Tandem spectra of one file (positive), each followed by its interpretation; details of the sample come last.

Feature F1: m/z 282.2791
# low (≤ 5 %)
107.0855 [C8H11+],111.0804 [C7H11O+],123.1170 [C9H15+],125.0962 [C8H13O+],139.1119 [C9H15O+],151.1483 [C11H19+],170.1542 [C10H20NO+],177.1640,184.1699 [C11H22NO+ loss of C7H14],191.1797,198.1855 [C12H24NO+ loss of C6H12],212.2012 [C13H26NO+ loss of C5H10]
# mid (5–25 %)
95.0853 [C7H11+],97.1010 [C7H13+],100.0756 [C5H10NO+],109.1012 [C8H13+],111.1168 [C8H15+],114.0913 [C6H12NO+],121.1012 [C9H13+],128.1071 [C7H14NO+],135.1170 [C10H15+],142.1228 [C8H16NO+],149.1326 [C11H17+],156.1384 [C9H18NO+],163.1483
# high (25–60 %)
247.2424 [C18H31+ loss of H2O + NH3],265.2528 [C18H33O+ loss of NH3]
# top (> 60 %)
282.2794 [C18H36NO+ precursor]
Interpretation: Tentatively the lipid FA 18:1 amide (C18H35NO, [M+H]+). It comes off at 2808 s.

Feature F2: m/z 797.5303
# mid (5–25 %)
195.0031 [C3H9NaO6P+],361.2719 [C21H38NaO3+],459.2488 [C21H41NaO7P+]
# high (25–60 %)
120.9662
# top (> 60 %)
339.2895 [C21H39O3+]
Interpretation: Best ion formula, uncertain: C42H79NaO10P+. It comes off at 2838 s.

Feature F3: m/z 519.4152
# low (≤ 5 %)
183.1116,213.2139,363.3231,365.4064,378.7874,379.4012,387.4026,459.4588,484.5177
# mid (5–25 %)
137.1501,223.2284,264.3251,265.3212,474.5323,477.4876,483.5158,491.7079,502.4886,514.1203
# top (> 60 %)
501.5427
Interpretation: Best ion formula, uncertain: C31H55N2O4+. This scan alone may not settle the call. Much of the strong signal is not assigned to this ion. It comes off at 2847 s.

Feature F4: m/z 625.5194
# mid (5–25 %)
97.1010 [C7H13+],123.1168 [C9H15+],129.0698 [C10H9+],135.1169 [C10H15+],137.1321 [C10H17+],143.0863 [C11H11+],145.1012 [C11H13+],147.1168 [C11H15+],157.1009 [C12H13+],171.1175 [C13H15+],173.1325 [C13H17+],201.1638 [C15H21+],395.3151 [C24H43O4+]
# high (25–60 %)
91.0539 [C7H7+],93.0696 [C7H9+],105.0698 [C8H9+],107.0854 [C8H11+],109.1010 [C8H13+],117.0699 [C9H9+],119.0855 [C9H11+],121.1013 [C9H13+],131.0856 [C10H11+],133.1011 [C10H13+],159.1169 [C12H15+],339.2892 [C21H39O3+],625.5210 [C41H69O4+ precursor]
# top (> 60 %)
95.0853 [C7H11+],341.3050 [C21H41O3+]
Interpretation: Best ion formula, uncertain: C41H69O4+. It comes off at 2815 s.

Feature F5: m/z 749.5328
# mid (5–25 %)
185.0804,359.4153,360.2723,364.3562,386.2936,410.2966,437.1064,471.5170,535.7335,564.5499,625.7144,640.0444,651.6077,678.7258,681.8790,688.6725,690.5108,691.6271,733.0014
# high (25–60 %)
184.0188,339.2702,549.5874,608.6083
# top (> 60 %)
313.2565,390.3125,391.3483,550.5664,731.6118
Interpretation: Best ion formula, uncertain: C40H78O10P+. Another ion of the same compound would help confirm this. It comes off at 2803 s.

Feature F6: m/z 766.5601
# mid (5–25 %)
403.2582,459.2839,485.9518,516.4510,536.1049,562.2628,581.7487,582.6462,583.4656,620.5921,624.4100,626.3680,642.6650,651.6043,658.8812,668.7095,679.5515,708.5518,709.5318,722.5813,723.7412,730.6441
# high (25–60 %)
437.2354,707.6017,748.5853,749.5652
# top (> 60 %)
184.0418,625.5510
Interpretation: Best ion formula, uncertain: C40H81NO10P+. This scan alone may not settle the call. It comes off at 2806 s.

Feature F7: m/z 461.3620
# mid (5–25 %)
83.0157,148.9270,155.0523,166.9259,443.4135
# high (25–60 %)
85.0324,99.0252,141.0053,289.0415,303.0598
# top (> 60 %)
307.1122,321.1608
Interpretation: Ion formula C29H49O4+; adduct and structure open. This scan alone may not settle the call. Much of the strong signal is not assigned to this ion. It comes off at 2829 s.

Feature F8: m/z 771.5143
# mid (5–25 %)
184.0736,195.0033 [C3H9NaO6P+],335.2556 [C19H36NaO3+],361.2719 [C21H38NaO3+]
# high (25–60 %)
120.9662
# top (> 60 %)
313.2741 [C19H37O3+],339.2896 [C21H39O3+],433.2330 [C19H39NaO7P+],459.2487 [C21H41NaO7P+]
Interpretation: Best ion formula, uncertain: C40H77NaO10P+. It comes off at 2798 s.

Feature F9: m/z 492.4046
# low (≤ 5 %)
197.0886,209.1333 [C16H17+],232.9686,257.9681,400.0341,472.6659,481.4641
# mid (5–25 %)
95.9932,144.0184,167.0342 [C8H7O4+],252.7930,269.0257,296.0162,310.1836
# top (> 60 %)
149.0235 [C8H5O3+]
Interpretation: Best ion formula, uncertain: C30H54NO4+. Likely class: Benzene and substituted derivatives. It comes off at 2860 s.
Candidates for C30H50O4 [M+NH4]+, with the chance of each: Diundecyl phthalate, CCCCCCCCCCCOC(=O)c1ccccc1C(=O)OCCCCCCCCCCC (0.10); none of these (0.90)

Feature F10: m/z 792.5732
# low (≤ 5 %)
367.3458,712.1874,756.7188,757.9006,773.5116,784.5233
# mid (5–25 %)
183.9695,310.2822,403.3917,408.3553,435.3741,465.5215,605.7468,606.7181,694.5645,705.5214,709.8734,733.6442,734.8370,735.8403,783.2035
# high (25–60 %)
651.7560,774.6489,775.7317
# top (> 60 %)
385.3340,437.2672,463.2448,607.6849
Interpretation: Best ion formula, uncertain: C42H83NO10P+. It comes off at 2838 s.

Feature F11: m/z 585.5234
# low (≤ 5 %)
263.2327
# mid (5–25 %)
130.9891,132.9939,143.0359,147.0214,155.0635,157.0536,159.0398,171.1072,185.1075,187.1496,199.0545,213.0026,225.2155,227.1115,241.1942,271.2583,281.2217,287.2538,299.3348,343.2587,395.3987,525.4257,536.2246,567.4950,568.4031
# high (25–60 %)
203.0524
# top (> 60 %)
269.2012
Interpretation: Best ion formula, uncertain: C39H69O3+. This scan alone may not settle the call. Much of the strong signal is not assigned to this ion. It comes off at 2853 s.

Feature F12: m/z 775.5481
# low (≤ 5 %)
715.6238
# mid (5–25 %)
184.0246,576.5880,603.5635,677.6839,716.6067,739.6824,757.4922
# top (> 60 %)
339.2667 [C17H40O4P+]
Interpretation: Best ion formula, uncertain: C42H80O10P+. This scan alone may not settle the call. It comes off at 2845 s.

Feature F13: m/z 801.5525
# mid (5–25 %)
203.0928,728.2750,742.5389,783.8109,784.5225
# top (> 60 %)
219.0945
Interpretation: Best ion formula, uncertain: C48H73N4O6+. Another ion of the same compound would help confirm this. Much of the strong signal is not assigned to this ion. It comes off at 2844 s.

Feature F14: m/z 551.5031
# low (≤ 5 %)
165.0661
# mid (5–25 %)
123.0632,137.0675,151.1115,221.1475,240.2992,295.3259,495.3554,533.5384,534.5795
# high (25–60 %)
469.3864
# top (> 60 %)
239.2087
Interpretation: Ion formula C35H67O4+; adduct and structure open. This scan alone may not settle the call. It comes off at 2864 s.

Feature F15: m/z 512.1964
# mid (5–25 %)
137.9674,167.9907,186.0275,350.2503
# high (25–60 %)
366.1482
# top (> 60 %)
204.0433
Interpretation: Ion formula C20H34NO14+; adduct and structure open. This scan alone may not settle the call. It comes off at 2819 s.

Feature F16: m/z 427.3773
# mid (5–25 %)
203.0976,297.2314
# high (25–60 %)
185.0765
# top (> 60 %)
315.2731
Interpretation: Ion formula C26H51O4+; adduct and structure open. This scan alone may not settle the call. Much of the strong signal is not assigned to this ion. It comes off at 2855 s.

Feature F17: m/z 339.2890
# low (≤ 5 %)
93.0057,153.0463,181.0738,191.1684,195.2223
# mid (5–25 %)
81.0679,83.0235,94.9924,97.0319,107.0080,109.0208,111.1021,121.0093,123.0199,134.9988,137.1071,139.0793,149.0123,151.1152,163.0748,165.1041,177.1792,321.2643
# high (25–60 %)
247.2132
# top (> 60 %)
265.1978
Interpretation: Ion formula C21H39O3+; adduct and structure open. This scan alone may not settle the call. It comes off at 2842 s.

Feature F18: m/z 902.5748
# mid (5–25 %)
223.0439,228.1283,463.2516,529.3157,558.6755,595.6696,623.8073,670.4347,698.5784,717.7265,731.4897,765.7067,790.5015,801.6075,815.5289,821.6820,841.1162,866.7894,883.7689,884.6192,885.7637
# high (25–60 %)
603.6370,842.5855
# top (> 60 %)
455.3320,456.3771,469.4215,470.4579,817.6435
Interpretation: Best ion formula, uncertain: C47H85NO13P+. It comes off at 2831 s.

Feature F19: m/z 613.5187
# low (≤ 5 %)
107.0857 [C8H11+],135.1168 [C10H15+],137.1329 [C10H17+],157.1020 [C12H13+],269.2254
# mid (5–25 %)
91.0540 [C7H7+],93.0698 [C7H9+],95.0854 [C7H11+],97.1009 [C7H13+],105.0698 [C8H9+],109.1011 [C8H13+],117.0703 [C9H9+],119.0855 [C9H11+],121.1014 [C9H13+],123.1168 [C9H15+],131.0855 [C10H11+],133.1012 [C10H13+],145.1013 [C11H13+],147.1170 [C11H15+],171.1166 [C13H15+],203.1800 [C15H23+],253.2524 [C17H33O+],381.2998 [C23H41O4+]
# high (25–60 %)
613.5201 [C40H69O4+ precursor]
# top (> 60 %)
327.2897 [C20H39O3+]
Interpretation: Best ion formula, uncertain: C40H69O4+. It comes off at 2845 s.

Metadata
Species: Homo sapiens
Acquired on: LTQ Orbitrap Velos
Time: 3 hours
Treatment: MERS-CoV delta4b mutant infection
Method: lipidomics, positive mode
Material: Calu-3 2B4 cells
Study: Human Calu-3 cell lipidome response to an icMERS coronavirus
